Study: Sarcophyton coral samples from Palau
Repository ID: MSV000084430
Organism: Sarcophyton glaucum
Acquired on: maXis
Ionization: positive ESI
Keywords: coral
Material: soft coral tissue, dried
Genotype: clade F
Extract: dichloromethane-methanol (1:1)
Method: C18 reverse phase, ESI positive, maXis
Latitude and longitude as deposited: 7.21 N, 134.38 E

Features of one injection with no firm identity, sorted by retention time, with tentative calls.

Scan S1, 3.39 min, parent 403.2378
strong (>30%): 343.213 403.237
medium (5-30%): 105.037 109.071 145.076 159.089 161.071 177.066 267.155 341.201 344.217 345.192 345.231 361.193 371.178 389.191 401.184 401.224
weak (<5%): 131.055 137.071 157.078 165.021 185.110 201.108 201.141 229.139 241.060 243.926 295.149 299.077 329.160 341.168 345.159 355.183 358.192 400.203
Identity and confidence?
Small ions: 145.076 C9H9N2+, 137.071 C7H9N2O+.

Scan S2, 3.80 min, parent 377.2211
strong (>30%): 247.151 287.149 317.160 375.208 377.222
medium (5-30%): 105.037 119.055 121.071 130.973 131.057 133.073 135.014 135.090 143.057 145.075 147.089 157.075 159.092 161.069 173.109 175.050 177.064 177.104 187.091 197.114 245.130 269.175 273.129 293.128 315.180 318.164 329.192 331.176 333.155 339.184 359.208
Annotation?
Small ions: 159.092 C10H11N2+.

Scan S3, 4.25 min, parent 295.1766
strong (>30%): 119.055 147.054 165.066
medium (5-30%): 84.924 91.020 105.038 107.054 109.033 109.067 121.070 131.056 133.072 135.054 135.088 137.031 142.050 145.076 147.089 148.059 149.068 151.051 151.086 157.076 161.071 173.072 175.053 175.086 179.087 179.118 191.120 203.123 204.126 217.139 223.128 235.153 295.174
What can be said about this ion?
Small ions: 157.076 C10H9N2+, 145.076 C9H9N2+, 142.050 C6H8NO3+.

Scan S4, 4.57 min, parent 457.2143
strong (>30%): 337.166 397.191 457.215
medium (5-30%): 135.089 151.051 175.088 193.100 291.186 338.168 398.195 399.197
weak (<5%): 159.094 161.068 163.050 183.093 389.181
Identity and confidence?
Tentative formulas, best first: C25H30FN2O5+ (82% of fragment height).

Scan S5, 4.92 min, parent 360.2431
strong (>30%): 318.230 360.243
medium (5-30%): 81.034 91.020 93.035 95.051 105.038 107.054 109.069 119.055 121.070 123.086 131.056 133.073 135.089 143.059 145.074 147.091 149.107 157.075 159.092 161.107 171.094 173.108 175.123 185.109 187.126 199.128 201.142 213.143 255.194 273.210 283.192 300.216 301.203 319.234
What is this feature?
Small ions: 173.108 C11H13N2+, 161.107 C10H13N2+, 159.092 C10H11N2+, 157.075 C10H9N2+, 149.107 C9H13N2+, 81.034 C5H5O+.

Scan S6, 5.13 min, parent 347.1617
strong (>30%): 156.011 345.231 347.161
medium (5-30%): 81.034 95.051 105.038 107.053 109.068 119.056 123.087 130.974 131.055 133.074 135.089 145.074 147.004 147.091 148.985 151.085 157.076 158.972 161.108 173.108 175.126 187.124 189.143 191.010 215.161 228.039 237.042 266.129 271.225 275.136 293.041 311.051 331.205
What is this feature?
Small ions: 173.108 C11H13N2+, 157.076 C10H9N2+, 147.091 C9H11N2+, 81.034 C5H5O+.

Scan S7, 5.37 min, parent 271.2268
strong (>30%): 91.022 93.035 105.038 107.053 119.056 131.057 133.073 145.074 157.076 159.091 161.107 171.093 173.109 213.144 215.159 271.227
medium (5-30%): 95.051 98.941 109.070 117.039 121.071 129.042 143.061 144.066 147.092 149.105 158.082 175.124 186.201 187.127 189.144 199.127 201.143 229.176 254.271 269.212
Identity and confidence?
Unknown.

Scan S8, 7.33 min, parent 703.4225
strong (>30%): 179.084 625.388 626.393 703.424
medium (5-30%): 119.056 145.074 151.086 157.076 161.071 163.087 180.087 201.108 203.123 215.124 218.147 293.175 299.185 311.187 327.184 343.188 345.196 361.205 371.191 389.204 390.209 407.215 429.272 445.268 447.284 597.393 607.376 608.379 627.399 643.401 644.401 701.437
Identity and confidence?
Neutral losses: C2H4O2 to 643.401. Small ions: 157.076 C10H9N2+.

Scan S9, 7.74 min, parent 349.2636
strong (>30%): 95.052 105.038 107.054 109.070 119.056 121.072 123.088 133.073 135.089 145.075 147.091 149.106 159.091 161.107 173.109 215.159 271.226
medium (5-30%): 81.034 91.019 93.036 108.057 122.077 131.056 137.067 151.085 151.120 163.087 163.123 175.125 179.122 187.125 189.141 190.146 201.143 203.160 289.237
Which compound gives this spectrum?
Small ions: 163.123 C10H15N2+, 161.107 C10H13N2+, 159.091 C10H11N2+, 81.034 C5H5O+.

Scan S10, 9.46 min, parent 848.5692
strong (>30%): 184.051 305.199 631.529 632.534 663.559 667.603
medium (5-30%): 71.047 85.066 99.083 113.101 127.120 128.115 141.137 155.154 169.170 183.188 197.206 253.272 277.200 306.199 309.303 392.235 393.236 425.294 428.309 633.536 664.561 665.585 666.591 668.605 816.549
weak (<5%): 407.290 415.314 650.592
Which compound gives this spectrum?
Small ions: 169.170 C10H21N2+, 155.154 C9H19N2+.

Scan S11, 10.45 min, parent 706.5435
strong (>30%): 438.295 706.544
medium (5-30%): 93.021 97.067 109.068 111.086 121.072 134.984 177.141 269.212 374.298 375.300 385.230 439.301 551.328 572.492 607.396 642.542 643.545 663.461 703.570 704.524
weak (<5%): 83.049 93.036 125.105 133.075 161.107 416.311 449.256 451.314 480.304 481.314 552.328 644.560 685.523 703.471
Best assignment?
Small ions: 161.107 C10H13N2+, 83.049 C5H7O+.

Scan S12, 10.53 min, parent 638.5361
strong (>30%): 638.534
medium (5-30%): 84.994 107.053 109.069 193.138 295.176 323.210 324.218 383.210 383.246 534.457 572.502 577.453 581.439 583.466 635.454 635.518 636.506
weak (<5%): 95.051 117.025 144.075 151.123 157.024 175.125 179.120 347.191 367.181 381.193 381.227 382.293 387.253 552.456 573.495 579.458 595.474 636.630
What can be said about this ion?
Tentative composition C38H72NO6+. Another ion of the same compound would help confirm this.
